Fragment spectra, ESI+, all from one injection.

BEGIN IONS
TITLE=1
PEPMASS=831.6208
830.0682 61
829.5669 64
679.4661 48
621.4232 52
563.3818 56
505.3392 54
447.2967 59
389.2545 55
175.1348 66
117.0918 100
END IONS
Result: Formula: undetermined. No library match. RT = 606 s

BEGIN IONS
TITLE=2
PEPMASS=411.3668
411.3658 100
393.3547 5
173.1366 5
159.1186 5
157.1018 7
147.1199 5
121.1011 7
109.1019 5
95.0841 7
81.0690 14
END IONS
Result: The ion is C29H47O+. This scan alone may not settle the call. (p = 0.90). RT = 610 s.
Chance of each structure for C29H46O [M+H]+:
0.05 CC(=CCC(C)C1CC1C)C1CCC2C3CC=C4CC(O)CCC4(C)C3CCC12C
0.04 C=C(C(C)C)C1CC1C(C)C1CCC2C3CC=C4CC(O)CCC4(C)C3CCC12C
0.04 22-Dehydroclerosterol, C=C(C)C(C=CC(C)C1CCC2C3CC=C4CC(O)CCC4(C)C3CCC12C)CC
0.03 CC(C)=C1C(C)C1CC(C)C1CCC2C3CC=C4CC(O)CCC4(C)C3CCC12C
0.84 other
Peak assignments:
81.0690: C6H9+
95.0841: C7H11+
109.1019: C8H13+
121.1011: C9H13+
157.1018: C12H13+
159.1186: C12H15+
393.3547: C29H45+ (H2O lost)
411.3658: C29H47O+ (precursor)

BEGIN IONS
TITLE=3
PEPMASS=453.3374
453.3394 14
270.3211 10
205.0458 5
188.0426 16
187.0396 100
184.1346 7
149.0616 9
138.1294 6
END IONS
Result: Tentative composition C28H46NaO3+. RT = 612 s

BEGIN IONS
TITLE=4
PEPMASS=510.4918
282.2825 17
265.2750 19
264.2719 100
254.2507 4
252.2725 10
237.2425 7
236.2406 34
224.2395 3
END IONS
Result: A weak lead: Cer 32:1;O2, C32H63NO3, [M+H]+. (p = 0.59). RT = 617 s.
Peak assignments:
236.2406: C16H30N+
252.2725: C17H34N+
254.2507: C16H32NO+
264.2719: C18H34N+
282.2825: C18H36NO+

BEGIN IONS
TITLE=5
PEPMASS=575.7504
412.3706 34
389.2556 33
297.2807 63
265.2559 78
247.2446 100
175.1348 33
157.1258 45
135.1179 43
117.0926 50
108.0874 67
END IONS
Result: Fragments with one fitting formula: 135.1179 C10H15+. Formula: undetermined. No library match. RT = 617 s

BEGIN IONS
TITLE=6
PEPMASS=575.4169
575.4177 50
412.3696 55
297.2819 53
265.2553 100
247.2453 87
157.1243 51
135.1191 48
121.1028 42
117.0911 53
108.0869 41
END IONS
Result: Tentative formulas, best first: C31H59O9+ 0.61. If right, neutral C31H58O9, [M+H]+. If C31H59O9+: fragment formulas: 297.2819 C19H37O2+, 265.2553 C18H33O+, 247.2453 C18H31+, 157.1243 C9H17O2+, 135.1191 C10H15+, 121.1028 C9H13+, 117.0911 C6H13O2+. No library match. RT = 618 s

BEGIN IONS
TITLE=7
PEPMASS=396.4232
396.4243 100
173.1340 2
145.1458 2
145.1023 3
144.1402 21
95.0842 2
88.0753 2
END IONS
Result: C26H54NO+; most likely C26H53NO as [M+H]+. No structure assigned. (p = 0.70). RT = 622 s.
Chance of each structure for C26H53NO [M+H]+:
0.09 16-methyl-N-octylheptadecanamide, CCCCCCCCNC(=O)CCCCCCCCCCCCCCC(C)C
0.04 N-octadecyloctanamide, CCCCCCCCCCCCCCCCCCNC(=O)CCCCCCC
0.87 other
Peak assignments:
88.0753: C4H10NO+
95.0842: C7H11+
144.1402: C8H18NO+
396.4243: C26H54NO+ (precursor)

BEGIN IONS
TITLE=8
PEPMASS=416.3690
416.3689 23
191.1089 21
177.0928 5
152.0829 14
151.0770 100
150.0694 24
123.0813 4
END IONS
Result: Tentative formulas, best first: C24H50NO4+ 0.13. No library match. RT = 623 s

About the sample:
Organism: Homo sapiens
MS platform: maXis
Preparation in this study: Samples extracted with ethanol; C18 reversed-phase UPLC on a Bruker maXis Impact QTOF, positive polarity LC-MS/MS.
Method: C18 RP-UPLC maXis Impact positive mode
Material: feces
Clinical group: healthy late preterm infant
MassIVE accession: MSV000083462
